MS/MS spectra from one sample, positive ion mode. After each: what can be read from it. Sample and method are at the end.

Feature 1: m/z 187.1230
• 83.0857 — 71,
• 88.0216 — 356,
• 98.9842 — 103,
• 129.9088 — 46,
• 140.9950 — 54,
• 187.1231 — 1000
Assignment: Ion formula probably C12H15N2+. Retention time: 95 s.

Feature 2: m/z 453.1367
• 77.9444 — 27,
• 81.9446 — 31,
• 163.0396 — 71 <C9H7O3+>,
• 182.0818 — 47,
• 291.1205 — 219 <C14H20NaO5+ (C5H6O6 lost)>,
• 299.6735 — 31,
• 453.1367 — 1000 <C19H26NaO11+ precursor>
Assignment: Tentatively Regaloside F, COc1cc(C=CC(=O)OCC(O)COC2OC(CO)C(O)C(O)C2O)ccc1O or a related isomer (C19H26O11, [M+Na]+). This ion alone may not settle the call. Confidence 0.51. Retention time: 135 s.

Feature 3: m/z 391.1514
• 120.0808 — 732 <C8H10N+>,
• 136.0757 — 110 <C8H10NO+>,
• 138.0914 — 226 <C8H12NO+>,
• 149.0236 — 524 <C8H5O3+>,
• 166.0865 — 209 <C9H12NO2+>,
• 220.0966 — 226 <C12H14NO3+ (C7H9NO4 lost)>,
• 268.0955 — 92,
• 299.1033 — 263 <C16H15N2O4+ (C3H8O3 lost)>,
• 313.1176 — 557 <C17H17N2O4+ (C2H6O3 lost)>,
• 331.1289 — 1000 <C17H19N2O5+ (C2H4O2 lost)>,
• 341.1143 — 765 <C18H17N2O5+ (CH6O2 lost)>,
• 345.1451 — 260 <C18H21N2O5+ (CH2O2 lost)>,
• 349.1397 — 613 <C17H21N2O6+ (C2H2O lost)>,
• 359.1242 — 849 <C18H19N2O6+ (CH4O lost)>,
• 363.1550 — 247 <C18H23N2O6+ (CO lost)>,
• 373.1393 — 322 <C19H21N2O6+ (H2O lost)>,
• 374.1240 — 81 <C19H20NO7+ (NH3 lost)>,
• 377.1343 — 447 <C18H21N2O7+ (CH2 lost)>
Assignment: C19H23N2O7+; most likely C19H22N2O7 as [M+H]+. No structure assigned. Confidence 0.76. Retention time: 138 s.

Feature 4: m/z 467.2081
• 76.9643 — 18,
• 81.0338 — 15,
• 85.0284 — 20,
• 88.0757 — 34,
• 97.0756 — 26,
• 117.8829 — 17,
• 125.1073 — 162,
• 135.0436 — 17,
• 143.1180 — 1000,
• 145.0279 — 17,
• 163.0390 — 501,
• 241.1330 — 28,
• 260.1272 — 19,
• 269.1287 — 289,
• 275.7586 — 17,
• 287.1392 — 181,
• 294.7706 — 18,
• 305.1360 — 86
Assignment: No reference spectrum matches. Candidate ion formulas, none certain: C20H31N6O5S+ 0.11. By mass alone: 143.1180 C7H15N2O+, 125.1073 C7H13N2+. Retention time: 147 s.

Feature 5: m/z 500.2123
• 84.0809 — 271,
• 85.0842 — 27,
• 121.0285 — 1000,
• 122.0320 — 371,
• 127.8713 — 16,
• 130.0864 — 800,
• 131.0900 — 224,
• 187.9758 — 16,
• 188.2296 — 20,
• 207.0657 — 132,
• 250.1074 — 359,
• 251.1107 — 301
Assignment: Ion formula probably C26H31N2O8+. What was isolated is the M+1 isotope of that ion. Confidence 0.65. Retention time: 153 s.

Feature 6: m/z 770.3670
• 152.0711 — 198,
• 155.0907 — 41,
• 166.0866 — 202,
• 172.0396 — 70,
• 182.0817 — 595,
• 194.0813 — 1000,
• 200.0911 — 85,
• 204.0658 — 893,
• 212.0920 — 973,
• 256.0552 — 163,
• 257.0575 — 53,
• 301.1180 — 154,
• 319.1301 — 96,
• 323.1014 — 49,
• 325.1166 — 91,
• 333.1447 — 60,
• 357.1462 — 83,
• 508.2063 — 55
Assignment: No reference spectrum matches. Formula: undetermined. By mass alone: 166.0866 C9H12NO2+, 152.0711 C8H10NO2+. Retention time: 155 s.

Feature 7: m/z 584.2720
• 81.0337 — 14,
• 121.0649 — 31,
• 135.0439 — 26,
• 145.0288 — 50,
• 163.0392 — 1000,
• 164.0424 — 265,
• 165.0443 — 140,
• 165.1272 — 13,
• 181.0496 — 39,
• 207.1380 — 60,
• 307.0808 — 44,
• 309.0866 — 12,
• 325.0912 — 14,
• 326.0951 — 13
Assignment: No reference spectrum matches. Formula: undetermined. Retention time: 158 s.

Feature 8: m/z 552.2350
• 138.0916 — 57 <C8H12NO+>,
• 163.0393 — 259 <C9H7O3+>,
• 164.0427 — 97,
• 166.0862 — 97 <C9H12NO2+>,
• 175.0386 — 104 <C10H7O3+>,
• 207.0656 — 442 <C11H11O4+>,
• 294.0997 — 60,
• 326.1268 — 48,
• 327.1341 — 69 <C18H19N2O4+>,
• 335.1024 — 128 <C19H15N2O4+>,
• 339.1345 — 538 <C19H19N2O4+>,
• 354.1226 — 107 <C19H18N2O5+•>,
• 355.1296 — 239 <C19H19N2O5+ (C10H15NO3 lost)>,
• 367.1299 — 640 <C20H19N2O5+ (C9H15NO3 lost)>,
• 488.1830 — 132 <C27H26N3O6+ (C2H8O2 lost)>,
• 492.2145 — 116 <C27H30N3O6+ (C2H4O2 lost)>,
• 520.2083 — 1000 <C28H30N3O7+ (CH4O lost)>,
• 552.2332 — 70 <C29H34N3O8+ precursor>
Assignment: C29H34N3O8+; most likely C29H33N3O8 as [M+H]+. No structure assigned. Class: Tetrapyrroles and derivatives. Confidence 0.87. Retention time: 180 s.

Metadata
Source: Cucumis melo (melon)
MS platform: Q Exactive
Study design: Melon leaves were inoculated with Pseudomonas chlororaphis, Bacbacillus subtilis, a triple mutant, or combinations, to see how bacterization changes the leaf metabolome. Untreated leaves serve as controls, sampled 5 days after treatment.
Sample metadata: treatment: co-inoculation Pseudomonas chlororaphis 1606 + Bacillus subtilis triple mutant; material: leaves; time: 5 days
Data set: bacterized leaves
Keywords: Leaves changes after bacterization
Accession: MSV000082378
